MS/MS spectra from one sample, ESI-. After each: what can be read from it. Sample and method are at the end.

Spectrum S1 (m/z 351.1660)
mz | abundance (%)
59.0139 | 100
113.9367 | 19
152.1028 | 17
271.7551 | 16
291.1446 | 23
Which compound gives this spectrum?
Ion formula probably C15H27O9-. This scan alone may not settle the call. Elutes at 127 s. CE 30.
Peaks:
- 59.0139: C2H3O2-
- 291.1446: C13H23O7- (C2H4O2 lost)

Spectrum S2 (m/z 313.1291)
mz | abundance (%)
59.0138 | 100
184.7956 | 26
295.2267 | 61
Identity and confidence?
Ion formula probably C15H21O7-. This scan alone may not settle the call. The spectrum may be mixed. Elutes at 127 s. CE 30.
Peaks:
- 59.0138: C2H3O2-

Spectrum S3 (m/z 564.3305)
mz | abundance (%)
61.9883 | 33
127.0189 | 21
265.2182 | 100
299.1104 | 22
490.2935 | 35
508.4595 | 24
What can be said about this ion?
Ion formula probably C27H51NO9P-. Elutes at 127 s. CE 30.
Peaks:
- 265.2182: C17H29O2-
- 490.2935: C24H45NO7P- (C3H6O2 lost)

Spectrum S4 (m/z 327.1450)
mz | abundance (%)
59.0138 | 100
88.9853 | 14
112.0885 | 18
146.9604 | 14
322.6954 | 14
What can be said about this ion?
Ion formula probably C16H23O7-. This scan alone may not settle the call. The spectrum may be mixed. Elutes at 127 s. CE 30.
Peaks:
- 59.0138: C2H3O2-

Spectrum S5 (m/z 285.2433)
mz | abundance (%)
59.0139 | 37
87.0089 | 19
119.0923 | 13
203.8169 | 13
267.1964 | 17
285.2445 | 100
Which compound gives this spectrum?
Ion formula probably C17H33O3-. This scan alone may not settle the call. The spectrum may be mixed. Elutes at 127 s. CE 30.
Peaks:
- 59.0139: C2H3O2-
- 87.0089: C3H3O3-
- 285.2445: precursor

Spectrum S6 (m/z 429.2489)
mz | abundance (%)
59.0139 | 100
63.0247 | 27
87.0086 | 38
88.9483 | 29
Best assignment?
Ion formula probably C22H37O8-. This scan alone may not settle the call. The spectrum may be mixed. Elutes at 128 s. CE 30.
Peaks:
- 59.0139: C2H3O2-
- 63.0247: C5H3-
- 87.0086: C3H3O3-

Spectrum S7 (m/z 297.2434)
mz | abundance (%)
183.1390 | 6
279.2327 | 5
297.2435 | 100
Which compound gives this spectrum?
Likely the lipid FA 18:1;O (C18H34O3, [M-H]-). Elutes at 128 s. CE 30.
Peaks:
- 183.1390: C11H19O2-
- 279.2327: C18H31O2- (H2O lost)
- 297.2435: precursor

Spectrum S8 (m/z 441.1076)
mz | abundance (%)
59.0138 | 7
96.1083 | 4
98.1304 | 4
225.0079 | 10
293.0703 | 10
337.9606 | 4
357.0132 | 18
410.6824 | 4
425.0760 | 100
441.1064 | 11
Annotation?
Formula candidates: C16H25O12S- 0.26. Elutes at 128 s. CE 30.

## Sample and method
Organism or sample type: Caenorhabditis elegans
Mass spectrometer: Thermo Orbitrap ID-X Tribrid
Time: day 1 adult
Medium: NGM plates with OP50, 51 mM NaCl
Material: whole worms (day 1 adults)
Method: negative mode lipidomics, C18
Genotype: wild type
This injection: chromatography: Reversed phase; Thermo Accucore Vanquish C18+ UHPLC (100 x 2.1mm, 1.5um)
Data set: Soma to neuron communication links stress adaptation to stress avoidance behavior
